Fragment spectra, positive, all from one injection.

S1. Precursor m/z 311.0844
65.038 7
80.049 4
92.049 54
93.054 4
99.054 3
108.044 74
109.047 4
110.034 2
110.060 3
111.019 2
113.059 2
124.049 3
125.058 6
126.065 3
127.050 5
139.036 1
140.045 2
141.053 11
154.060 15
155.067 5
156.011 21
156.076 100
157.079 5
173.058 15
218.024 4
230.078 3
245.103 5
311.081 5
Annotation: [M+H]+ of C12H14N4O4S; best candidate, uncertain: Sulfadimethoxine, COc1cc(NS(=O)(=O)c2ccc(N)cc2)nc(OC)n1. This scan alone may not settle the call. RT 4.3 min.
Peak assignments: 65.038 = C5H5+; 80.049 = C5H6N+; 92.049 = C6H6N+; 108.044 = C6H6NO+; 127.050 = C5H7N2O2+; 154.060 = C6H8N3O2+; 156.011 = C6H6NO2S+; 156.076 = C6H10N3O2+; 245.103 = C12H13N4O2+ (loss of H2O2S); 311.081 = C12H15N4O4S+ (precursor)
Candidates for C12H14N4O4S [M+H]+, with the chance of each: Sulfadimethoxine, COc1cc(NS(=O)(=O)c2ccc(N)cc2)nc(OC)n1 (0.60); Sulfadoxine, COc1ncnc(NS(=O)(=O)c2ccc(N)cc2)c1OC (0.06); sulphamoprine, COc1cc(OC)nc(NS(=O)(=O)c2ccc(N)cc2)n1 (0.05); not listed (0.29)

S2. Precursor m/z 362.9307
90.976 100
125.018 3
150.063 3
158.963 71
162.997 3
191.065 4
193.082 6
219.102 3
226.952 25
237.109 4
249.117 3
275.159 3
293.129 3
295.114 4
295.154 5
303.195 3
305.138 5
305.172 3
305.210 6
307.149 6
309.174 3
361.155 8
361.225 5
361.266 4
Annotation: Likely inorganic or metal-containing ion. RT 11.8 min.

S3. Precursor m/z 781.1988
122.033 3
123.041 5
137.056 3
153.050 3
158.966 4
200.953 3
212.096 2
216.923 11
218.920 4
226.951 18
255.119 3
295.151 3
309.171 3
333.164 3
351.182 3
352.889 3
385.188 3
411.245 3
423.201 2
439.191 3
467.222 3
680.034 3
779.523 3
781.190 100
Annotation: Likely siloxane background ion. This scan alone may not settle the call. RT 10.6 min.

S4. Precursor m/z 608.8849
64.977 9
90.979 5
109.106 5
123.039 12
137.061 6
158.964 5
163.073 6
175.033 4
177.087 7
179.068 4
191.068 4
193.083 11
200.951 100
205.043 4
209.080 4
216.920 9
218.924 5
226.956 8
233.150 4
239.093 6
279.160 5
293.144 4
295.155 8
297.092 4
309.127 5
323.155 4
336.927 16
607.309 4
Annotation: Likely inorganic or metal-containing ion. This scan alone may not settle the call. RT 11.2 min.

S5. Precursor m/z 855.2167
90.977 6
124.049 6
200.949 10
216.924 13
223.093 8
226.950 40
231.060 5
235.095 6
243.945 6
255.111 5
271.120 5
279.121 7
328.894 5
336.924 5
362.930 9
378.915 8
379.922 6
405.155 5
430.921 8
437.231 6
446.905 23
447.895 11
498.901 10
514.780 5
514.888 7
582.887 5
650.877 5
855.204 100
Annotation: Likely siloxane background ion. This scan alone may not settle the call. RT 11.4 min.

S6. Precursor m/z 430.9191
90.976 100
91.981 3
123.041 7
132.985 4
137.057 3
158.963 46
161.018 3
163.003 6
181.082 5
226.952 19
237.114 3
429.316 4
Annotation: Likely salt cluster ion: C6H6O12Na7+. RT 11.4 min.

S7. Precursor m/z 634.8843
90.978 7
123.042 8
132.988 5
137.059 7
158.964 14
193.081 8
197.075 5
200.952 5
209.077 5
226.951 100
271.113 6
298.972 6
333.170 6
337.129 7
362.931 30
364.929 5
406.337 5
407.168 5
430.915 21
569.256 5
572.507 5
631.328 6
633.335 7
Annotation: Likely inorganic or metal-containing ion. RT 11.4 min.

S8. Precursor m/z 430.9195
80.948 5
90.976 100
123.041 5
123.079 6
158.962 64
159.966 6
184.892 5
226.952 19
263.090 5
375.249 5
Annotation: Likely salt cluster ion: C6H6O12Na7+. RT 10.9 min.

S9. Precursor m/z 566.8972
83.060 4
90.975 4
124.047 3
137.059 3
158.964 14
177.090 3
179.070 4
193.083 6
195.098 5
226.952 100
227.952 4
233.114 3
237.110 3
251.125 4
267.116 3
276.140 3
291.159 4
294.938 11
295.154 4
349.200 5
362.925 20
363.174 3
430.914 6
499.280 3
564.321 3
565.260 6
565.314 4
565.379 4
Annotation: Likely inorganic or metal-containing ion. RT 11.0 min.

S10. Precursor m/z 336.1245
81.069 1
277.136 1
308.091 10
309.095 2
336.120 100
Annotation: [M+Na]+ of C18H19NO4; best candidate, uncertain: Coumarin 314, CCOC(=O)c1cc2cc3c4c(c2oc1=O)CCCN4CCC3. Another ion of the same compound would help confirm this. RT 5.9 min.
Peak assignments: 81.069 = C6H9+; 308.091 = C16H15NNaO4+ (loss of C2H4); 336.120 = C18H19NNaO4+ (precursor)

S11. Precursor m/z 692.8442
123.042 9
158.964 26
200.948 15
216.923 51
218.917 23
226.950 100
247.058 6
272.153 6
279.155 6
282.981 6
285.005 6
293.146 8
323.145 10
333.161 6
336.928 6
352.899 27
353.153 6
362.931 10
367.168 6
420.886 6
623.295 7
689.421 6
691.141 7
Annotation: Likely inorganic or metal-containing ion. RT 11.0 min.

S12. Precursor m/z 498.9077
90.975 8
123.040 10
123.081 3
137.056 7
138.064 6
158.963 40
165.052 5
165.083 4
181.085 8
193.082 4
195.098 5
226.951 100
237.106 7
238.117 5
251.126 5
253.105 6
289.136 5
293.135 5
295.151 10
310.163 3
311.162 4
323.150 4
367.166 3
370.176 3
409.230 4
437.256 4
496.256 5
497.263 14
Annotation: Likely inorganic or metal-containing ion. This scan alone may not settle the call. RT 10.9 min.

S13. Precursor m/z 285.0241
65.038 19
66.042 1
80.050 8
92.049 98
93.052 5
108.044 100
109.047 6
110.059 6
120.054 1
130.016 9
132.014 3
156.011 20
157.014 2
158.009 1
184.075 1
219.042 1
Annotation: [M+H]+ of C10H9ClN4O2S; best candidate, uncertain: Sulfachloropyridazine, Nc1ccc(S(=O)(=O)Nc2ccc(Cl)nn2)cc1. This scan alone may not settle the call. RT 3.7 min.
Peak assignments: 65.038 = C5H5+; 80.050 = C5H6N+; 92.049 = C6H6N+; 108.044 = C6H6NO+; 130.016 = C4H5ClN3+; 156.011 = C6H6NO2S+
Candidates for C10H9ClN4O2S [M+H]+, with the chance of each: Sulfachloropyridazine, Nc1ccc(S(=O)(=O)Nc2ccc(Cl)nn2)cc1 (0.60); Sulfaclozine, Nc1ccc(S(=O)(=O)Nc2cncc(Cl)n2)cc1 (0.03); not listed (0.37)

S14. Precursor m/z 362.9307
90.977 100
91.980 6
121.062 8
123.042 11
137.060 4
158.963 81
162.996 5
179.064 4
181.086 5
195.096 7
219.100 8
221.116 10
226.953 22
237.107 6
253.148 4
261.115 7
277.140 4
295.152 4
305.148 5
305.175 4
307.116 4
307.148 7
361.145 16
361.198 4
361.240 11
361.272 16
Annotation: Likely inorganic or metal-containing ion. RT 11.2 min.

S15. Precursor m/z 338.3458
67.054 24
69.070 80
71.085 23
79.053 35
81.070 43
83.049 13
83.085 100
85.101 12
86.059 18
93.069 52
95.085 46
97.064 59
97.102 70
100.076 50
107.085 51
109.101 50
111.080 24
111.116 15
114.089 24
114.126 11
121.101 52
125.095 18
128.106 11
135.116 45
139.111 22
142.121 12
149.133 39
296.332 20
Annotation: Likely formula C22H43NO ([M+H]+, ion C22H44NO+). RT 9.9 min.
Peak assignments: 67.054 = C5H7+; 69.070 = C5H9+; 71.085 = C5H11+; 79.053 = C6H7+; 81.070 = C6H9+; 83.049 = C5H7O+; 83.085 = C6H11+; 85.101 = C6H13+; 86.059 = C4H8NO+; 93.069 = C7H9+; 95.085 = C7H11+; 97.064 = C6H9O+; 97.102 = C7H13+; 100.076 = C5H10NO+; 107.085 = C8H11+; 109.101 = C8H13+; 111.080 = C7H11O+; 111.116 = C8H15+; 114.089 = C6H12NO+; 114.126 = C7H16N+; 121.101 = C9H13+; 125.095 = C8H13O+; 128.106 = C7H14NO+; 135.116 = C10H15+; 139.111 = C9H15O+; 142.121 = C8H16NO+; 149.133 = C11H17+; 296.332 = C20H42N+ (loss of C2H2O)

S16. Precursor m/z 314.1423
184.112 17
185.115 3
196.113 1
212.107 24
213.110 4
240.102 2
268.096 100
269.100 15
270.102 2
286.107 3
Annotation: [M+H]+ of C18H19NO4, probably Coumarin 314, CCOC(=O)c1cc2cc3c4c(c2oc1=O)CCCN4CCC3. Class: Coumarins and derivatives. RT 5.9 min.
Peak assignments: 184.112 = C13H14N+; 212.107 = C14H14NO+; 268.096 = C16H14NO3+ (loss of C2H6O)
Candidates for C18H19NO4 [M+H]+, with the chance of each: Coumarin 314, CCOC(=O)c1cc2cc3c4c(c2oc1=O)CCCN4CCC3 (0.89); not listed (0.11)

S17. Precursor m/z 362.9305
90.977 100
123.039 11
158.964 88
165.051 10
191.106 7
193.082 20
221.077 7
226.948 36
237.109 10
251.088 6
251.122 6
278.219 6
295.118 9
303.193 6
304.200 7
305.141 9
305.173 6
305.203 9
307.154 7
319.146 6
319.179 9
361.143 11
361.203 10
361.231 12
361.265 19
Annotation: Likely inorganic or metal-containing ion. This scan alone may not settle the call. RT 10.7 min.

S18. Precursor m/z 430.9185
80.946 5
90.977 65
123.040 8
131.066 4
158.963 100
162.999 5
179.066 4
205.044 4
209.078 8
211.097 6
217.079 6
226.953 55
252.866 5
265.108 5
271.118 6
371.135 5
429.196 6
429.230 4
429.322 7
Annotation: Likely salt cluster ion: C6H6O12Na7+. RT 10.4 min.

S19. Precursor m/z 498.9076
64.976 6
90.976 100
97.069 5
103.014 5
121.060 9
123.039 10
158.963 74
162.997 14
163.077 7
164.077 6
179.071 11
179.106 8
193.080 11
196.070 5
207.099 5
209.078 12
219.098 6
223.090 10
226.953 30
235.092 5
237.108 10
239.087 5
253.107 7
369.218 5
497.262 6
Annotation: Likely inorganic or metal-containing ion. RT 11.4 min.

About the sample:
Source: Homo sapiens
Mass spectrometer: maXis
Run type: standard
Material: standard mix
Data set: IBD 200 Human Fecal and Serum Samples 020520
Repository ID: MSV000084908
